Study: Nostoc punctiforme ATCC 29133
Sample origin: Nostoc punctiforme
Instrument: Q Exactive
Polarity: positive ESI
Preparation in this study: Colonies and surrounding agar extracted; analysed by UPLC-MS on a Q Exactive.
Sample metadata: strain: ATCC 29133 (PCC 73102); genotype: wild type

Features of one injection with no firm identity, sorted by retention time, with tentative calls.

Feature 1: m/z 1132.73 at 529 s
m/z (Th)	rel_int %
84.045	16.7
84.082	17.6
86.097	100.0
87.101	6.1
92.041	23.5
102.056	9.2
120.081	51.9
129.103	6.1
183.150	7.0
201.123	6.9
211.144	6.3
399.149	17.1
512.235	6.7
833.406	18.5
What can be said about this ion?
Fragments with one fitting formula: 129.103 C6H13N2O+, 102.056 C4H8NO2+, 86.097 C5H12N+, 84.082 C5H10N+, 84.045 C4H6NO+. Commonly read as 86.097 (leucine or isoleucine immonium), 84.082 (lysine or pipecolate immonium), 84.045 (glutamate or glutamine fragment), though other structures fit.

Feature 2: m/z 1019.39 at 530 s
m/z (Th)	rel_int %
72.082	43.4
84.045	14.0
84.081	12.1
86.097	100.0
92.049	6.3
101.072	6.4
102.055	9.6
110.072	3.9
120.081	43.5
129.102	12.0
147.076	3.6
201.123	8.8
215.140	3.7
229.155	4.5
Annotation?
Fragments with one fitting formula: 129.102 C6H13N2O+, 102.055 C4H8NO2+, 101.072 C4H9N2O+, 86.097 C5H12N+, 84.081 C5H10N+, 84.045 C4H6NO+, 72.082 C4H10N+. Commonly read as 86.097 (leucine or isoleucine immonium), though other structures fit.

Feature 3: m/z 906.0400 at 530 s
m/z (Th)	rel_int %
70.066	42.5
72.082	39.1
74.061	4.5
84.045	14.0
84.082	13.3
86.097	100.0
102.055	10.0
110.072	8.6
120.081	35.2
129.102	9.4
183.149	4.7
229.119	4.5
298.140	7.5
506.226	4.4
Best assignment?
Fragments with one fitting formula: 129.102 C6H13N2O+, 102.055 C4H8NO2+, 86.097 C5H12N+, 84.082 C5H10N+, 84.045 C4H6NO+, 72.082 C4H10N+, 70.066 C4H8N+. Commonly read as 86.097 (leucine or isoleucine immonium), 70.066 (proline immonium), though other structures fit.

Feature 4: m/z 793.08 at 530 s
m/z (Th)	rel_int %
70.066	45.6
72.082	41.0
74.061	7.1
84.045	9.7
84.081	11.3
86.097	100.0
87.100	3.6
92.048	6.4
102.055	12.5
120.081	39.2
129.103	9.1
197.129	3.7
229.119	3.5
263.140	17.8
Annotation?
Fragments with one fitting formula: 129.103 C6H13N2O+, 102.055 C4H8NO2+, 86.097 C5H12N+, 84.081 C5H10N+, 84.045 C4H6NO+, 74.061 C3H8NO+, 72.082 C4H10N+, 70.066 C4H8N+. Commonly read as 86.097 (leucine or isoleucine immonium), 70.066 (proline immonium), though other structures fit.

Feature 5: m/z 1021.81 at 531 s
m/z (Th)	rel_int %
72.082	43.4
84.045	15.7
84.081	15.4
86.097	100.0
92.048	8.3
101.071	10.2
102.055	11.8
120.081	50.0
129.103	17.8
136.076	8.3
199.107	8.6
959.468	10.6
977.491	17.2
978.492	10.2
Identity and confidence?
Fragments with one fitting formula: 129.103 C6H13N2O+, 102.055 C4H8NO2+, 101.071 C4H9N2O+, 86.097 C5H12N+, 84.081 C5H10N+, 84.045 C4H6NO+, 72.082 C4H10N+. Commonly read as 86.097 (leucine or isoleucine immonium), 84.081 (lysine or pipecolate immonium), 84.045 (glutamate or glutamine fragment), though other structures fit.

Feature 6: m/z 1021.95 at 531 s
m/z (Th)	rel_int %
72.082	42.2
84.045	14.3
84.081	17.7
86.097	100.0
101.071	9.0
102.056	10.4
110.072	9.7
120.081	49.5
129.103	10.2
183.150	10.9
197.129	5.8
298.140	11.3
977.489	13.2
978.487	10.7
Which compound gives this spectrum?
Fragments with one fitting formula: 129.103 C6H13N2O+, 110.072 C5H8N3+, 102.056 C4H8NO2+, 101.071 C4H9N2O+, 86.097 C5H12N+, 84.081 C5H10N+, 84.045 C4H6NO+, 72.082 C4H10N+. Commonly read as 86.097 (leucine or isoleucine immonium), 84.081 (lysine or pipecolate immonium), though other structures fit.

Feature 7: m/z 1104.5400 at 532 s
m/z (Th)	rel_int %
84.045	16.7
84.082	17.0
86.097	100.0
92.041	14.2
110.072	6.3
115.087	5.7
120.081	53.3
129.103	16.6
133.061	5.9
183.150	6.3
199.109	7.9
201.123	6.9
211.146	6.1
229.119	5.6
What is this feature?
Fragments with one fitting formula: 129.103 C6H13N2O+, 115.087 C5H11N2O+, 110.072 C5H8N3+, 86.097 C5H12N+, 84.082 C5H10N+, 84.045 C4H6NO+. Commonly read as 86.097 (leucine or isoleucine immonium), 84.082 (lysine or pipecolate immonium), 84.045 (glutamate or glutamine fragment), though other structures fit.

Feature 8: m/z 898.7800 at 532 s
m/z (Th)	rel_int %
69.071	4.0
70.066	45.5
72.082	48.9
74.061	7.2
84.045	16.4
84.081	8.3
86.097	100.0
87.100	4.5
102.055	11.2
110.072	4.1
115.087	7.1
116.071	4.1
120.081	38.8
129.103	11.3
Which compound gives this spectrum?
Fragments with one fitting formula: 129.103 C6H13N2O+, 115.087 C5H11N2O+, 102.055 C4H8NO2+, 86.097 C5H12N+, 84.081 C5H10N+, 84.045 C4H6NO+, 74.061 C3H8NO+, 72.082 C4H10N+, 70.066 C4H8N+. Commonly read as 86.097 (leucine or isoleucine immonium), 84.045 (glutamate or glutamine fragment), 70.066 (proline immonium), though other structures fit.

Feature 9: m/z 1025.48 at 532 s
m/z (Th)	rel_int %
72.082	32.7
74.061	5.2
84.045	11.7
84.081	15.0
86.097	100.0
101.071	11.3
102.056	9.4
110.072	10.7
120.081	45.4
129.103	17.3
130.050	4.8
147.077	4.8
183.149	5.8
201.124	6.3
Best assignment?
Fragments with one fitting formula: 129.103 C6H13N2O+, 110.072 C5H8N3+, 102.056 C4H8NO2+, 101.071 C4H9N2O+, 86.097 C5H12N+, 84.081 C5H10N+, 84.045 C4H6NO+, 74.061 C3H8NO+, 72.082 C4H10N+. Commonly read as 86.097 (leucine or isoleucine immonium), though other structures fit.

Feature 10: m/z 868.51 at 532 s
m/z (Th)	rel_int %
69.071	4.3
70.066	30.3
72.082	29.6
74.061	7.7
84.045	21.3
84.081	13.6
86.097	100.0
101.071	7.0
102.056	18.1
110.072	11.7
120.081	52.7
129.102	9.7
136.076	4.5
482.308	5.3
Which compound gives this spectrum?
Fragments with one fitting formula: 110.072 C5H8N3+, 102.056 C4H8NO2+, 101.071 C4H9N2O+, 86.097 C5H12N+, 84.081 C5H10N+, 84.045 C4H6NO+, 74.061 C3H8NO+, 72.082 C4H10N+, 70.066 C4H8N+. Commonly read as 86.097 (leucine or isoleucine immonium), 84.045 (glutamate or glutamine fragment), 70.066 (proline immonium), though other structures fit.

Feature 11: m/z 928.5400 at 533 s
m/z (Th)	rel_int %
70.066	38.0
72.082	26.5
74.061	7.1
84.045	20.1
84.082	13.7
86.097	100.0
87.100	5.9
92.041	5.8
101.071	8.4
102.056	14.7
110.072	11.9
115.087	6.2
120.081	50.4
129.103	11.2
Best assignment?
Fragments with one fitting formula: 129.103 C6H13N2O+, 115.087 C5H11N2O+, 102.056 C4H8NO2+, 101.071 C4H9N2O+, 86.097 C5H12N+, 84.082 C5H10N+, 84.045 C4H6NO+, 74.061 C3H8NO+, 72.082 C4H10N+, 70.066 C4H8N+. Commonly read as 86.097 (leucine or isoleucine immonium), 84.045 (glutamate or glutamine fragment), 70.066 (proline immonium), though other structures fit.

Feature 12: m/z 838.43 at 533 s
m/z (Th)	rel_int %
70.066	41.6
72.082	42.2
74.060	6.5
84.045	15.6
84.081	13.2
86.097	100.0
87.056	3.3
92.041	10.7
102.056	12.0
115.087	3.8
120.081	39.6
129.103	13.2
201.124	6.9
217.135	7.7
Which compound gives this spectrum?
Fragments with one fitting formula: 129.103 C6H13N2O+, 102.056 C4H8NO2+, 86.097 C5H12N+, 84.081 C5H10N+, 84.045 C4H6NO+, 74.060 C3H8NO+, 72.082 C4H10N+, 70.066 C4H8N+. Commonly read as 86.097 (leucine or isoleucine immonium), 84.045 (glutamate or glutamine fragment), 70.066 (proline immonium), though other structures fit.

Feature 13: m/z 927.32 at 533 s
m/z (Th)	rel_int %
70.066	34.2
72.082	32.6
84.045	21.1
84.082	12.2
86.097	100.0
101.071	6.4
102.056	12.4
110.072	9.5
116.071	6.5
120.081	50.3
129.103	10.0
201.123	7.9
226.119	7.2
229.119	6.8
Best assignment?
Fragments with one fitting formula: 129.103 C6H13N2O+, 116.071 C5H10NO2+, 110.072 C5H8N3+, 102.056 C4H8NO2+, 101.071 C4H9N2O+, 86.097 C5H12N+, 84.082 C5H10N+, 84.045 C4H6NO+, 72.082 C4H10N+, 70.066 C4H8N+. Commonly read as 86.097 (leucine or isoleucine immonium), 84.045 (glutamate or glutamine fragment), 70.066 (proline immonium), though other structures fit.

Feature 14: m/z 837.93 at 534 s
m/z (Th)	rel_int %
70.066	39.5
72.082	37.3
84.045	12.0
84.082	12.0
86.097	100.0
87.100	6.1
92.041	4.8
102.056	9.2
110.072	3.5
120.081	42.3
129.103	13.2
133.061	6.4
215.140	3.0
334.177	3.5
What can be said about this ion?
Fragments with one fitting formula: 129.103 C6H13N2O+, 102.056 C4H8NO2+, 86.097 C5H12N+, 84.082 C5H10N+, 84.045 C4H6NO+, 72.082 C4H10N+, 70.066 C4H8N+. Commonly read as 86.097 (leucine or isoleucine immonium), 70.066 (proline immonium), though other structures fit.

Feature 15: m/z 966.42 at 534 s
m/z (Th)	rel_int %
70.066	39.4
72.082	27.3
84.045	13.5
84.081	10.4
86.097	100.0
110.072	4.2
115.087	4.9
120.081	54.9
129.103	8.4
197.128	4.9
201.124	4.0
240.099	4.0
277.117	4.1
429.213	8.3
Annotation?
Fragments with one fitting formula: 129.103 C6H13N2O+, 86.097 C5H12N+, 84.081 C5H10N+, 84.045 C4H6NO+, 72.082 C4H10N+, 70.066 C4H8N+. Commonly read as 86.097 (leucine or isoleucine immonium), 70.066 (proline immonium), though other structures fit.

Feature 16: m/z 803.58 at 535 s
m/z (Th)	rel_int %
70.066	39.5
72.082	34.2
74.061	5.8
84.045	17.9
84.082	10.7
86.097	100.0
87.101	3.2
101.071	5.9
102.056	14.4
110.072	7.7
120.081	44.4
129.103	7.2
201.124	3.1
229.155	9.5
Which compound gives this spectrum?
Fragments with one fitting formula: 129.103 C6H13N2O+, 110.072 C5H8N3+, 102.056 C4H8NO2+, 101.071 C4H9N2O+, 86.097 C5H12N+, 84.082 C5H10N+, 84.045 C4H6NO+, 74.061 C3H8NO+, 72.082 C4H10N+, 70.066 C4H8N+. Commonly read as 86.097 (leucine or isoleucine immonium), 84.045 (glutamate or glutamine fragment), 70.066 (proline immonium), though other structures fit.

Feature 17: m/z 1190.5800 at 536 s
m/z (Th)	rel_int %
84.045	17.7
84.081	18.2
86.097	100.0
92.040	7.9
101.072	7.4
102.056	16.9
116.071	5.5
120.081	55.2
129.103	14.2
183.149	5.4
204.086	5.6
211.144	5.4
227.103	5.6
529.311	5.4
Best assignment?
Fragments with one fitting formula: 129.103 C6H13N2O+, 116.071 C5H10NO2+, 102.056 C4H8NO2+, 101.072 C4H9N2O+, 86.097 C5H12N+, 84.081 C5H10N+, 84.045 C4H6NO+. Commonly read as 86.097 (leucine or isoleucine immonium), 84.081 (lysine or pipecolate immonium), 84.045 (glutamate or glutamine fragment), though other structures fit.

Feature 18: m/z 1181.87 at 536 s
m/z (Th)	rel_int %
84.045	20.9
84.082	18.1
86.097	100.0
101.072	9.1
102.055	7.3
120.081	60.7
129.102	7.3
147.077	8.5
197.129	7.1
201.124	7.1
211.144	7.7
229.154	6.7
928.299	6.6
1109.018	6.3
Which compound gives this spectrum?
Fragments with one fitting formula: 147.077 C5H11N2O3+, 129.102 C6H13N2O+, 102.055 C4H8NO2+, 101.072 C4H9N2O+, 86.097 C5H12N+, 84.082 C5H10N+, 84.045 C4H6NO+. Commonly read as 86.097 (leucine or isoleucine immonium), 84.082 (lysine or pipecolate immonium), 84.045 (glutamate or glutamine fragment), though other structures fit.

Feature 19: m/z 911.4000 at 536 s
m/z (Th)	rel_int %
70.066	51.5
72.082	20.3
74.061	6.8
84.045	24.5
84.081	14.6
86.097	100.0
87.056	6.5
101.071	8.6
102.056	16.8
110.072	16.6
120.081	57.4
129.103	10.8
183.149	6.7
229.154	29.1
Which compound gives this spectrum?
Fragments with one fitting formula: 129.103 C6H13N2O+, 110.072 C5H8N3+, 102.056 C4H8NO2+, 101.071 C4H9N2O+, 87.056 C3H7N2O+, 86.097 C5H12N+, 84.081 C5H10N+, 84.045 C4H6NO+, 74.061 C3H8NO+, 72.082 C4H10N+, 70.066 C4H8N+. Commonly read as 110.072 (histidine immonium), 86.097 (leucine or isoleucine immonium), 84.045 (glutamate or glutamine fragment), though other structures fit.

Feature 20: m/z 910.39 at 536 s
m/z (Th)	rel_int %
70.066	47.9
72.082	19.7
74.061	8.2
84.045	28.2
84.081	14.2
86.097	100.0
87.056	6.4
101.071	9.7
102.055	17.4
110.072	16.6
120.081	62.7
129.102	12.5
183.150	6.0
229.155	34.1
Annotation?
Fragments with one fitting formula: 129.102 C6H13N2O+, 110.072 C5H8N3+, 102.055 C4H8NO2+, 101.071 C4H9N2O+, 87.056 C3H7N2O+, 86.097 C5H12N+, 84.081 C5H10N+, 84.045 C4H6NO+, 74.061 C3H8NO+, 72.082 C4H10N+, 70.066 C4H8N+. Commonly read as 110.072 (histidine immonium), 86.097 (leucine or isoleucine immonium), 84.045 (glutamate or glutamine fragment), though other structures fit.

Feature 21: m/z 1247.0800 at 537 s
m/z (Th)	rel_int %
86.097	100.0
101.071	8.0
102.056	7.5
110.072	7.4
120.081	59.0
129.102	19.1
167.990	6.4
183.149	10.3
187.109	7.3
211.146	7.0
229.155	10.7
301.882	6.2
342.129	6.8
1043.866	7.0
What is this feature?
Fragments with one fitting formula: 102.056 C4H8NO2+, 101.071 C4H9N2O+, 86.097 C5H12N+. Commonly read as 86.097 (leucine or isoleucine immonium), though other structures fit.

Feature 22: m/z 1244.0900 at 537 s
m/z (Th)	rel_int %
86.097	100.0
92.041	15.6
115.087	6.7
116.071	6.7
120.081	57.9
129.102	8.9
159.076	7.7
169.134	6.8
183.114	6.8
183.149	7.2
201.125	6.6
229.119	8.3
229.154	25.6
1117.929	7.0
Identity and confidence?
Fragments with one fitting formula: 159.076 C6H11N2O3+, 116.071 C5H10NO2+, 115.087 C5H11N2O+, 86.097 C5H12N+. Commonly read as 86.097 (leucine or isoleucine immonium), though other structures fit.

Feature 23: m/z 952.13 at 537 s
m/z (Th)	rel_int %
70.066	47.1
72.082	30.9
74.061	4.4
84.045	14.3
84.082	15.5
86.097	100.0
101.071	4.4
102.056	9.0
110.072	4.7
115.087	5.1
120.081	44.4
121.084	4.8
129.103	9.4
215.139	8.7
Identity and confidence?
Fragments with one fitting formula: 129.103 C6H13N2O+, 115.087 C5H11N2O+, 102.056 C4H8NO2+, 86.097 C5H12N+, 84.082 C5H10N+, 84.045 C4H6NO+, 72.082 C4H10N+, 70.066 C4H8N+. Commonly read as 86.097 (leucine or isoleucine immonium), 84.082 (lysine or pipecolate immonium), 70.066 (proline immonium), though other structures fit.

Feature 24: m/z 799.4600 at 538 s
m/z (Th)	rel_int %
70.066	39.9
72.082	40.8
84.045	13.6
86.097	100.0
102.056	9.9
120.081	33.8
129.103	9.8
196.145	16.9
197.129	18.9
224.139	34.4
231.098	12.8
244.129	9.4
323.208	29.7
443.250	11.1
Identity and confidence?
Fragments with one fitting formula: 129.103 C6H13N2O+, 102.056 C4H8NO2+, 86.097 C5H12N+, 84.045 C4H6NO+, 72.082 C4H10N+, 70.066 C4H8N+. Commonly read as 86.097 (leucine or isoleucine immonium), 70.066 (proline immonium), though other structures fit.

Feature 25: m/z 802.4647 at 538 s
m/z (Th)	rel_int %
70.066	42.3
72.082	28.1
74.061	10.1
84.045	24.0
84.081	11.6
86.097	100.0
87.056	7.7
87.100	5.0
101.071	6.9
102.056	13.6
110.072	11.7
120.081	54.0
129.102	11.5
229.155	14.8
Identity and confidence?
Fragments with one fitting formula: 129.102 C6H13N2O+, 110.072 C5H8N3+, 102.056 C4H8NO2+, 101.071 C4H9N2O+, 87.056 C3H7N2O+, 86.097 C5H12N+, 84.081 C5H10N+, 84.045 C4H6NO+, 74.061 C3H8NO+, 72.082 C4H10N+, 70.066 C4H8N+. Commonly read as 86.097 (leucine or isoleucine immonium), 84.045 (glutamate or glutamine fragment), 70.066 (proline immonium), though other structures fit.

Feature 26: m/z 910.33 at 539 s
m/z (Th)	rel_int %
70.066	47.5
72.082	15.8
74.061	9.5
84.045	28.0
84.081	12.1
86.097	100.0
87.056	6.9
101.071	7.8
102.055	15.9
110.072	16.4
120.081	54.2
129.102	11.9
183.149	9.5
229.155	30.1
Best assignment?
Fragments with one fitting formula: 129.102 C6H13N2O+, 110.072 C5H8N3+, 102.055 C4H8NO2+, 101.071 C4H9N2O+, 87.056 C3H7N2O+, 86.097 C5H12N+, 84.081 C5H10N+, 84.045 C4H6NO+, 74.061 C3H8NO+, 72.082 C4H10N+, 70.066 C4H8N+. Commonly read as 110.072 (histidine immonium), 86.097 (leucine or isoleucine immonium), 84.045 (glutamate or glutamine fragment), though other structures fit.

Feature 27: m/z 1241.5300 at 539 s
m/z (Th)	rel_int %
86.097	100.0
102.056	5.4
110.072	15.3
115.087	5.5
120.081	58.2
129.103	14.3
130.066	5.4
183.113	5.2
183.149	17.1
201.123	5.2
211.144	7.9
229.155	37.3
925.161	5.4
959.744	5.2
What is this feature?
Fragments with one fitting formula: 130.066 C9H8N+, 129.103 C6H13N2O+, 115.087 C5H11N2O+, 110.072 C5H8N3+, 102.056 C4H8NO2+, 86.097 C5H12N+. Commonly read as 110.072 (histidine immonium), 86.097 (leucine or isoleucine immonium), though other structures fit.

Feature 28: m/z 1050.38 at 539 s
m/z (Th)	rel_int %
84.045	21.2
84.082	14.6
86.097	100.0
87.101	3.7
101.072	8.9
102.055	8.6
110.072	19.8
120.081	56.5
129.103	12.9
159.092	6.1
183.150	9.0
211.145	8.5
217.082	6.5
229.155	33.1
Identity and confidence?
Fragments with one fitting formula: 159.092 C10H11N2+, 129.103 C6H13N2O+, 102.055 C4H8NO2+, 101.072 C4H9N2O+, 86.097 C5H12N+, 84.082 C5H10N+, 84.045 C4H6NO+. Commonly read as 86.097 (leucine or isoleucine immonium), 84.045 (glutamate or glutamine fragment), though other structures fit.

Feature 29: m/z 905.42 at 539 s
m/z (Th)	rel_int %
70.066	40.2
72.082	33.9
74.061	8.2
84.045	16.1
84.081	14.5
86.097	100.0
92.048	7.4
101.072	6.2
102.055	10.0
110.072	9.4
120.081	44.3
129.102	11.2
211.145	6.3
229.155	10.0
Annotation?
Fragments with one fitting formula: 110.072 C5H8N3+, 102.055 C4H8NO2+, 101.072 C4H9N2O+, 86.097 C5H12N+, 84.081 C5H10N+, 84.045 C4H6NO+, 74.061 C3H8NO+, 72.082 C4H10N+, 70.066 C4H8N+. Commonly read as 86.097 (leucine or isoleucine immonium), 84.045 (glutamate or glutamine fragment), 70.066 (proline immonium), though other structures fit.
